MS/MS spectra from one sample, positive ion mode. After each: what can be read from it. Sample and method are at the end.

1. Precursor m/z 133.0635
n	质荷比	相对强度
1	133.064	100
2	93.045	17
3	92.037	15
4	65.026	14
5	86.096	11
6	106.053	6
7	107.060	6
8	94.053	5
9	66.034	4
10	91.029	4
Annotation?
Neutral losses: HCN to 106.053. Fragments with one fitting formula: 93.045 C5H5N2+, 91.029 C5H3N2+, 86.096 C5H12N+, 66.034 C4H4N+. tR 7.6 min.

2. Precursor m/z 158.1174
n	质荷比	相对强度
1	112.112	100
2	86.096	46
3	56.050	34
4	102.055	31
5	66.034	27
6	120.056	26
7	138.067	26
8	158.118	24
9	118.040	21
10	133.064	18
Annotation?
Ion C8H16NO2+, likely [M+H]+ of C8H15NO2; structure open. tR 7.7 min.
Peaks: m/z 56.050 C3H6N+ | m/z 66.034 C4H4N+ | m/z 86.096 C5H12N+ | m/z 102.055 C4H8NO2+ | m/z 112.112 C7H14N+ | m/z 158.118 C8H16NO2+ (precursor)
Structure candidates for C8H15NO2 [M+H]+, most likely first: 2-methyl-4-(2-methylpropyl)-1,3-oxazolidin-5-one, CC(C)CC1NC(C)OC1=O (0.19) | not listed (0.81)

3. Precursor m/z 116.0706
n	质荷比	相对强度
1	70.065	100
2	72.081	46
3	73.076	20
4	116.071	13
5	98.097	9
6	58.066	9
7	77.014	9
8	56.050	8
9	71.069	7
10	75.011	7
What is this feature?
Likely Proline, O=C(O)C1CCCN1 (C5H9NO2, [M+H]+). tR 7.7 min.
Peaks: m/z 56.050 C3H6N+ | m/z 58.066 C3H8N+ | m/z 70.065 C4H8N+ pyrrolinium (proline/pyrrolidine immonium) | m/z 72.081 C4H10N+ | m/z 116.071 C5H10NO2+ (precursor)
Structure candidates for C5H9NO2 [M+H]+, most likely first: Proline, O=C(O)C1CCCN1 (0.71) | 2-(prop-1-enylamino)acetic acid, CC=CNCC(=O)O (0.05) | not listed (0.24)

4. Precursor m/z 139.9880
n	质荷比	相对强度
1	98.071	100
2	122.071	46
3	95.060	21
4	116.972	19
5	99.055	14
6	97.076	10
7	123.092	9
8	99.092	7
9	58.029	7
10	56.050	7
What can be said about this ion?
Unassigned. tR 7.7 min.

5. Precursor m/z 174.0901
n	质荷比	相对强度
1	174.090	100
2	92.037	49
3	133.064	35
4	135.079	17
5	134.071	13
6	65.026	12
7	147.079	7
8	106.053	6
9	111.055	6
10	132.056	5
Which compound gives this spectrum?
Neutral losses: HCN to 147.079. Fragments with one fitting formula: 134.071 C7H8N3+. tR 7.8 min.

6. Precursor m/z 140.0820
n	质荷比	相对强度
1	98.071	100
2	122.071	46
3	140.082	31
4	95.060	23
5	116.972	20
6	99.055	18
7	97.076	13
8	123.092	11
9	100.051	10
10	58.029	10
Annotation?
Ion C6H10N3O+, likely [M+H]+ of C6H9N3O; structure open. tR 7.8 min.
Peaks: m/z 58.029 C2H4NO+ | m/z 95.060 C5H7N2+ | m/z 97.076 C5H9N2+ | m/z 98.071 C4H8N3+ | m/z 99.055 C4H7N2O+ | m/z 100.051 C3H6N3O+ | m/z 122.071 C6H8N3+ | m/z 140.082 C6H10N3O+ (precursor)

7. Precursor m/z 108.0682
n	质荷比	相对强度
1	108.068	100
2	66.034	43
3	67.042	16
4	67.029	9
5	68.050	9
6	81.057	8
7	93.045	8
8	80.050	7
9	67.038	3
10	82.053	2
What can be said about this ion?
Neutral losses: HCN to 81.057. Fragments with one fitting formula: 93.045 C5H5N2+, 80.050 C5H6N+, 68.050 C4H6N+, 67.029 C3H3N2+, 66.034 C4H4N+. tR 7.8 min.

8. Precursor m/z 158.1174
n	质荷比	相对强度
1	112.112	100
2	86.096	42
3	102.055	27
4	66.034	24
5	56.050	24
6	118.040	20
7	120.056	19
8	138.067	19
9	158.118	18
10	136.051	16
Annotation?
Ion C8H16NO2+, likely [M+H]+ of C8H15NO2; structure open. tR 7.8 min.
Peaks: m/z 56.050 C3H6N+ | m/z 66.034 C4H4N+ | m/z 86.096 C5H12N+ | m/z 102.055 C4H8NO2+ | m/z 112.112 C7H14N+ | m/z 158.118 C8H16NO2+ (precursor)
Structure candidates for C8H15NO2 [M+H]+, most likely first: 2-methyl-4-(2-methylpropyl)-1,3-oxazolidin-5-one, CC(C)CC1NC(C)OC1=O (0.19) | not listed (0.81)

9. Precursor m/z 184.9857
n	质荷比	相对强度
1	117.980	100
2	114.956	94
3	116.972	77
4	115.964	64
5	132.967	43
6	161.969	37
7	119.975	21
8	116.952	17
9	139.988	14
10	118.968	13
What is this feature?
Likely inorganic or metal-containing ion. This scan alone may not settle the call. tR 7.9 min.

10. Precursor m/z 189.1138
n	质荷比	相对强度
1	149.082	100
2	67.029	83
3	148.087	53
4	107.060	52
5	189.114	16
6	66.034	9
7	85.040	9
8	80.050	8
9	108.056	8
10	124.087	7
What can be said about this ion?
Ion formula C10H13N4+; adduct and structure open. This scan alone may not settle the call. tR 7.9 min.
Peaks: m/z 66.034 C4H4N+ | m/z 67.029 C3H3N2+ | m/z 80.050 C5H6N+ | m/z 107.060 C6H7N2+ | m/z 108.056 C5H6N3+ | m/z 124.087 C6H10N3+ | m/z 148.087 C8H10N3+ | m/z 149.082 C7H9N4+ | m/z 189.114 C10H13N4+ (precursor)

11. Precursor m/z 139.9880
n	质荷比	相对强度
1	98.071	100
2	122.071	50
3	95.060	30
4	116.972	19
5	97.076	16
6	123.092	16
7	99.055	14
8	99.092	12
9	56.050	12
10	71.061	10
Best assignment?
No confident match or formula. tR 7.9 min.

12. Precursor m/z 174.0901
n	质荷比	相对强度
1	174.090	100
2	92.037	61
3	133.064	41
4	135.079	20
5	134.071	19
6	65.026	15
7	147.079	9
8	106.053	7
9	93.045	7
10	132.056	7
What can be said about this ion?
Neutral losses: HCN to 147.079. Fragments with one fitting formula: 134.071 C7H8N3+. tR 7.9 min.

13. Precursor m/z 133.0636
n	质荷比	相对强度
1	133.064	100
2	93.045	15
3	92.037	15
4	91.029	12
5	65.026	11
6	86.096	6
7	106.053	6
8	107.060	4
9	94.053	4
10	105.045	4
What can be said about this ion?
Neutral losses: HCN to 106.053. Fragments with one fitting formula: 105.045 C6H5N2+, 93.045 C5H5N2+, 91.029 C5H3N2+, 86.096 C5H12N+. tR 8.0 min.

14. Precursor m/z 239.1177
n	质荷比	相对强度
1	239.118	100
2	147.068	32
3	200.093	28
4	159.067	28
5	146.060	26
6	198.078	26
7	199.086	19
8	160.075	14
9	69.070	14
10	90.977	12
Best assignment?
Tentative composition C15H15N2O+. This scan alone may not settle the call. tR 8.0 min.

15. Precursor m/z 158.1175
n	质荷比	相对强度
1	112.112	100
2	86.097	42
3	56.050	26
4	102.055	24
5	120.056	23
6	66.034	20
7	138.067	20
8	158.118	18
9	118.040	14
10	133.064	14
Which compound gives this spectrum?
Ion C8H16NO2+, likely [M+H]+ of C8H15NO2; structure open. tR 8.0 min.
Peaks: m/z 56.050 C3H6N+ | m/z 66.034 C4H4N+ | m/z 86.097 C5H12N+ | m/z 102.055 C4H8NO2+ | m/z 112.112 C7H14N+ | m/z 158.118 C8H16NO2+ (precursor)
Structure candidates for C8H15NO2 [M+H]+, most likely first: 2-methyl-4-(2-methylpropyl)-1,3-oxazolidin-5-one, CC(C)CC1NC(C)OC1=O (0.19) | not listed (0.81)

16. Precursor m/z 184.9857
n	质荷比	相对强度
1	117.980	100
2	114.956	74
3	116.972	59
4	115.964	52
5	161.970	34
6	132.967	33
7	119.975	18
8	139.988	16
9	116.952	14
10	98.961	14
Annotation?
Likely inorganic or metal-containing ion. This scan alone may not settle the call. tR 8.1 min.

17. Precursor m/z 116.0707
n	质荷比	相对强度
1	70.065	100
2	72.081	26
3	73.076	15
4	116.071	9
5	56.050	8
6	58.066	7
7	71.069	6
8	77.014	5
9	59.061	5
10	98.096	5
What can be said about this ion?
Likely Proline, O=C(O)C1CCCN1 (C5H9NO2, [M+H]+). tR 8.1 min.
Peaks: m/z 56.050 C3H6N+ | m/z 58.066 C3H8N+ | m/z 70.065 C4H8N+ pyrrolinium (proline/pyrrolidine immonium) | m/z 72.081 C4H10N+ | m/z 116.071 C5H10NO2+ (precursor)
Structure candidates for C5H9NO2 [M+H]+, most likely first: Proline, O=C(O)C1CCCN1 (0.71) | 2-(prop-1-enylamino)acetic acid, CC=CNCC(=O)O (0.05) | not listed (0.24)

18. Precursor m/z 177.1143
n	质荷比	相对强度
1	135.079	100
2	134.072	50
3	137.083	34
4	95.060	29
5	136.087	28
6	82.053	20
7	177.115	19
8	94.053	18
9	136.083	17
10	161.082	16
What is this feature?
Tentative composition C9H13N4+. This scan alone may not settle the call. tR 8.1 min.
Peaks: m/z 94.053 C5H6N2+• | m/z 95.060 C5H7N2+ | m/z 134.072 C7H8N3+ | m/z 135.079 C7H9N3+• | m/z 136.087 C7H10N3+ | m/z 137.083 C6H9N4+ | m/z 161.082 C8H9N4+ | m/z 177.115 C9H13N4+ (precursor)

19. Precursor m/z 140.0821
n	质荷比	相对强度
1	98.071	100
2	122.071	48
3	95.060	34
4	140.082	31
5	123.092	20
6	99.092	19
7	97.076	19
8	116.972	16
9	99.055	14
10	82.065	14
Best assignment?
Ion C6H10N3O+, likely [M+H]+ of C6H9N3O; structure open. tR 8.1 min.
Peaks: m/z 82.065 C5H8N+ | m/z 95.060 C5H7N2+ | m/z 97.076 C5H9N2+ | m/z 98.071 C4H8N3+ | m/z 99.055 C4H7N2O+ | m/z 122.071 C6H8N3+ | m/z 140.082 C6H10N3O+ (precursor)

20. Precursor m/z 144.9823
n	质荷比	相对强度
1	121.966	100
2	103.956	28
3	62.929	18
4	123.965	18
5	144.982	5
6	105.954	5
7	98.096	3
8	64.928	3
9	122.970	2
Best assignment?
Likely inorganic or metal-containing ion. tR 8.2 min.

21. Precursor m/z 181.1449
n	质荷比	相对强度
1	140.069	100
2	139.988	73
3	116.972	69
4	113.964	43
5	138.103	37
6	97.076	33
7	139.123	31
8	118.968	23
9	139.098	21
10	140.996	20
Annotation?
Ion formula C9H17N4+; adduct and structure open. Another ion of the same compound would help confirm this. Some main peaks are unassigned, so the spectrum may be mixed. tR 8.2 min.

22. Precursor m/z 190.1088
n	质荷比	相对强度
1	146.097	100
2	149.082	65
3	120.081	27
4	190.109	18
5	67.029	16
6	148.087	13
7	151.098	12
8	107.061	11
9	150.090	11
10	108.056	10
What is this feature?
Tentative composition C9H12N5+. tR 8.3 min.
Peaks: m/z 67.029 C3H3N2+ | m/z 107.061 C6H7N2+ | m/z 108.056 C5H6N3+ | m/z 148.087 C8H10N3+ | m/z 149.082 C7H9N4+ | m/z 150.090 C7H10N4+• | m/z 151.098 C7H11N4+ | m/z 190.109 C9H12N5+ (precursor)

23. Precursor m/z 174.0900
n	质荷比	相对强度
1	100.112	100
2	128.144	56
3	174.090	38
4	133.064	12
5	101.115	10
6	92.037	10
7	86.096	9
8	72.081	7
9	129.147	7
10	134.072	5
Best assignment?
Fragments with one fitting formula: 100.112 C6H14N+, 86.096 C5H12N+, 72.081 C4H10N+. tR 8.3 min.

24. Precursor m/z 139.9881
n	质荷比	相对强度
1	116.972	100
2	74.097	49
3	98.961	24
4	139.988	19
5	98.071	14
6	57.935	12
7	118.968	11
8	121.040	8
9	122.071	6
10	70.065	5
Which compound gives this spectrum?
Likely inorganic or metal-containing ion. tR 8.3 min.

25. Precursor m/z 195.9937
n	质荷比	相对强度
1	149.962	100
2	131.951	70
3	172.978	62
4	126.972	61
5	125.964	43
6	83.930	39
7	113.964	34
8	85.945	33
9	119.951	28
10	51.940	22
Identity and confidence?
Likely inorganic or metal-containing ion. tR 8.3 min.

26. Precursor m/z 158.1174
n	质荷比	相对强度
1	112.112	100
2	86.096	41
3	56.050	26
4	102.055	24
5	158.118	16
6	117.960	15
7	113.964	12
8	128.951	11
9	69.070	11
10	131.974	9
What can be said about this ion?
Ion C8H16NO2+, likely [M+H]+ of C8H15NO2; structure open. tR 8.4 min.
Peaks: m/z 56.050 C3H6N+ | m/z 69.070 C5H9+ | m/z 86.096 C5H12N+ | m/z 102.055 C4H8NO2+ | m/z 112.112 C7H14N+ | m/z 158.118 C8H16NO2+ (precursor)
Structure candidates for C8H15NO2 [M+H]+, most likely first: 2-methyl-4-(2-methylpropyl)-1,3-oxazolidin-5-one, CC(C)CC1NC(C)OC1=O (0.09) | 2-(ethenylamino)-4-methylpentanoic acid, C=CNC(CC(C)C)C(=O)O (0.05) | not listed (0.86)

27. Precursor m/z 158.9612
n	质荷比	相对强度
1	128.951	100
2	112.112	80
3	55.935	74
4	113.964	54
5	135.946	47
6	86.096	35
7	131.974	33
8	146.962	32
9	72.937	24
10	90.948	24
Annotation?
Likely inorganic or metal-containing ion. tR 8.5 min.

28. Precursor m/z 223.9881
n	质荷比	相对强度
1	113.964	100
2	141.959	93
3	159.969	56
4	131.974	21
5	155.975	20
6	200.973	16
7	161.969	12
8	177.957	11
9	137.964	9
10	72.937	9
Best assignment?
Likely inorganic or metal-containing ion. tR 8.5 min.

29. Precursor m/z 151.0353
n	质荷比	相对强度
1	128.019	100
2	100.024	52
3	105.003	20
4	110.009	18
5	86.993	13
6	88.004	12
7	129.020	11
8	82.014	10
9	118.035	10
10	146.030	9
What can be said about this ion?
Reads as magnesium adduct ion (MgC5H7N2O2+). tR 8.5 min.

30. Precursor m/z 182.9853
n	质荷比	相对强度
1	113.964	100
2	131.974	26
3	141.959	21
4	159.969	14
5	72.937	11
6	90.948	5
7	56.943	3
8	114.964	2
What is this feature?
Likely inorganic or metal-containing ion. tR 8.5 min.

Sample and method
Source: Clostridium sordelli
MS platform: Q Exactive
Preparation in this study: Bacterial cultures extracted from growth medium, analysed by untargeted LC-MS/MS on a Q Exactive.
Strain: G001950115 | Paraclostridium sordellii A032
Time: 72 h
Treatment: bile acids added
Material: bacterial culture
Dataset: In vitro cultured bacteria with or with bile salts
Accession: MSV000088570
